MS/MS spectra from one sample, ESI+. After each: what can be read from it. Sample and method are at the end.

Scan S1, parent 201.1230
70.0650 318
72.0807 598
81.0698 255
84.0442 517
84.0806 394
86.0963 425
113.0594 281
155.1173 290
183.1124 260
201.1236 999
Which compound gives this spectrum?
Composition C9H17N2O3+; not identified further. This scan alone may not settle the call. Confidence 0.93. Elutes at 0.1 min.
Fragment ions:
70.0650 C4H8N+
72.0807 C4H10N+
81.0698 C6H9+
84.0442 C4H6NO+
84.0806 C5H10N+
86.0963 C5H12N+
113.0594 C6H9O2+ loss of C3H8N2O
155.1173 C8H15N2O+ loss of CH2O2
183.1124 C9H15N2O2+ loss of H2O
201.1236 precursor

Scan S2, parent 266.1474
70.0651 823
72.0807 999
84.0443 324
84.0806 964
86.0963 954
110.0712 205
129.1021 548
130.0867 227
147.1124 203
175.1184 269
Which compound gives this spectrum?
Fragments with one fitting formula: 147.1124 C6H15N2O2+, 129.1021 C6H13N2O+, 110.0712 C5H8N3+, 86.0963 C5H12N+, 84.0806 C5H10N+, 84.0443 C4H6NO+, 72.0807 C4H10N+, 70.0651 C4H8N+. Elutes at 1.5 min.

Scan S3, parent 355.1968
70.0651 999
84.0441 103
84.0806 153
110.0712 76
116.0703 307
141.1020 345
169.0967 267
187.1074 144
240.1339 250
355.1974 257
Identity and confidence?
Likely CC(N)C(=O)N1CCCC1C(=O)NC(C)C(=O)N1CCCC1C(=O)O or a close isomer (C16H26N4O5, [M+H]+). Class: Polypeptides. Confidence 0.74. Elutes at 1.6 min.
Fragment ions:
70.0651 C4H8N+
84.0441 C4H6NO+
84.0806 C5H10N+
110.0712 C5H8N3+
116.0703 C5H10NO2+
141.1020 C7H13N2O+
169.0967 C8H13N2O2+
187.1074 C8H15N2O3+
240.1339 C11H18N3O3+
355.1974 precursor
Possible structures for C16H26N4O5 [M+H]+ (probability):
CC(N)C(=O)N1CCCC1C(=O)NC(C)C(=O)N1CCCC1C(=O)O: 0.74
other: 0.26

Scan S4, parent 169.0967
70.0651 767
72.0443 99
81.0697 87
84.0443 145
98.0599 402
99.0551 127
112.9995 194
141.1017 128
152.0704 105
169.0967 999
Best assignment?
Tentatively Cyclo(-Ala-Pro), CC1N=C(O)C2CCCN2C1=O or a related isomer (C8H12N2O2, [M+H]+). Class: Carboxylic acids and derivatives. Confidence 0.51. Elutes at 3.1 min.
Fragment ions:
70.0651 C4H8N+ loss of C4H5NO2
72.0443 C3H6NO+ loss of C5H7NO
81.0697 C6H9+ loss of C2H4N2O2
84.0443 C4H6NO+ loss of C4H7NO
98.0599 C5H8NO+ loss of C3H5NO
99.0551 C4H7N2O+ loss of C4H6O
141.1017 C7H13N2O+ loss of CO
152.0704 C8H10NO2+ loss of NH3
169.0967 precursor
Possible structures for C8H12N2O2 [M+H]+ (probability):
Cyclo(-Ala-Pro), CC1N=C(O)C2CCCN2C1=O: 0.38
other: 0.62

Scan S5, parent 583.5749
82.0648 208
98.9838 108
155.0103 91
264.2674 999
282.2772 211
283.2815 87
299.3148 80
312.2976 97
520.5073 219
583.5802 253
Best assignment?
Likely the lipid Cer 36:1;O2 (C36H71NO3, [M+NH4]+). Confidence 0.80. Elutes at 4.2 min.
Fragment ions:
82.0648 C5H8N+
264.2674 C18H34N+
520.5073 C34H66NO2+ loss of C2H9NO
583.5802 precursor

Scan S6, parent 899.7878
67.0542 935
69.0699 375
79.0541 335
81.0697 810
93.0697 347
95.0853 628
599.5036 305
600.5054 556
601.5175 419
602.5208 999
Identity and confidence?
Composition C57H104NO6+; not identified further. Class: Glycerolipids. The selected precursor is its M+1 isotope peak. Confidence 0.97. Elutes at 4.6 min.

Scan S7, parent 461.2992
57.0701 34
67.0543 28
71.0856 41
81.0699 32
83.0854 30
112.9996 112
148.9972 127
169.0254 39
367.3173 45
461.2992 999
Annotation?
Tentatively mLPA(O-18:0), CCCCCCCCCCCCCCCCCCOCC(O)COP(=O)(O)OC or a related isomer (C22H47O6P, [M+Na]+). Class: Glycerophospholipids. Another ion of the same compound would help confirm this. Confidence 0.64. Elutes at 5.5 min.
Fragment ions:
57.0701 C4H9+
67.0543 C5H7+
71.0856 C5H11+
81.0699 C6H9+
83.0854 C6H11+
148.9972 C2H7NaO4P+
367.3173 C21H44NaO3+ loss of CH3O3P
461.2992 precursor

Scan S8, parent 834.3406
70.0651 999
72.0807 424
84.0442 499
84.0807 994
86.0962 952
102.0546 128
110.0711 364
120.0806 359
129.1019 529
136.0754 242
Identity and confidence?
Fragments with one fitting formula: 136.0754 C8H10NO+, 129.1019 C6H13N2O+, 120.0806 C8H10N+, 110.0711 C5H8N3+, 102.0546 C4H8NO2+, 86.0962 C5H12N+, 84.0807 C5H10N+, 84.0442 C4H6NO+, 72.0807 C4H10N+, 70.0651 C4H8N+. Elutes at 5.9 min.

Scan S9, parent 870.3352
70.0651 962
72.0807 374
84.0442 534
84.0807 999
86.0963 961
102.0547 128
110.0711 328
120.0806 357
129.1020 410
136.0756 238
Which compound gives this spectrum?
Fragments with one fitting formula: 136.0756 C8H10NO+, 129.1020 C6H13N2O+, 120.0806 C8H10N+, 110.0711 C5H8N3+, 102.0547 C4H8NO2+, 86.0963 C5H12N+, 84.0807 C5H10N+, 84.0442 C4H6NO+, 72.0807 C4H10N+, 70.0651 C4H8N+. Elutes at 5.9 min.

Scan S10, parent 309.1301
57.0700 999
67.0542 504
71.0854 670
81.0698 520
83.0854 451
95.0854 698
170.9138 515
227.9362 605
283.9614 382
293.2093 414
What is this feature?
Fragments with one fitting formula: 95.0854 C7H11+, 83.0854 C6H11+, 81.0698 C6H9+, 71.0854 C5H11+, 67.0542 C5H7+, 57.0700 C4H9+. Elutes at 6.0 min.

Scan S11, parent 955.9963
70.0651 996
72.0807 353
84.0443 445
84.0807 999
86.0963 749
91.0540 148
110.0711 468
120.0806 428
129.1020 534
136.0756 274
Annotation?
Fragments with one fitting formula: 136.0756 C8H10NO+, 129.1020 C6H13N2O+, 120.0806 C8H10N+, 110.0711 C5H8N3+, 91.0540 C7H7+, 86.0963 C5H12N+, 84.0807 C5H10N+, 84.0443 C4H6NO+, 72.0807 C4H10N+, 70.0651 C4H8N+. Elutes at 6.0 min.

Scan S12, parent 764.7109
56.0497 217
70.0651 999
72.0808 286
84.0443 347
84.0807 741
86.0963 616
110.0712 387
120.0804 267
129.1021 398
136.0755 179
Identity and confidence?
Fragments with one fitting formula: 136.0755 C8H10NO+, 129.1021 C6H13N2O+, 120.0804 C8H10N+, 110.0712 C5H8N3+, 86.0963 C5H12N+, 84.0807 C5H10N+, 84.0443 C4H6NO+, 72.0808 C4H10N+, 70.0651 C4H8N+, 56.0497 C3H6N+. Elutes at 6.2 min.

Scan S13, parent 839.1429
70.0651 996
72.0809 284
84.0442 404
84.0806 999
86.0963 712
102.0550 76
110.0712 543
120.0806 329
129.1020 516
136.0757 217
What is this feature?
Fragments with one fitting formula: 136.0757 C8H10NO+, 129.1020 C6H13N2O+, 120.0806 C8H10N+, 110.0712 C5H8N3+, 102.0550 C4H8NO2+, 86.0963 C5H12N+, 84.0806 C5H10N+, 84.0442 C4H6NO+, 72.0809 C4H10N+, 70.0651 C4H8N+. Elutes at 6.2 min.

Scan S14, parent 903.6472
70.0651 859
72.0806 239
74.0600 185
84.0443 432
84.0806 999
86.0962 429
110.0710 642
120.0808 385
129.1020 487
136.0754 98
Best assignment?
Fragments with one fitting formula: 136.0754 C8H10NO+, 129.1020 C6H13N2O+, 120.0808 C8H10N+, 110.0710 C5H8N3+, 86.0962 C5H12N+, 84.0806 C5H10N+, 84.0443 C4H6NO+, 74.0600 C3H8NO+, 72.0806 C4H10N+, 70.0651 C4H8N+. Elutes at 6.3 min.

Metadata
Species: Mus musculus
Acquired on: Q Exactive
Study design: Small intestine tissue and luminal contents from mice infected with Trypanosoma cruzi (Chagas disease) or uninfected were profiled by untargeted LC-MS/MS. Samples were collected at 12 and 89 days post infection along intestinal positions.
Material: small intestine tissue
Time: 89 days post infection
Health: healthy
Treatment: uninfected control
Distance from anus: 25 cm
Setting: jejunum
Method: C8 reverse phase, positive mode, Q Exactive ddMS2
Project: Mice GIMap Small-Intestine Positive
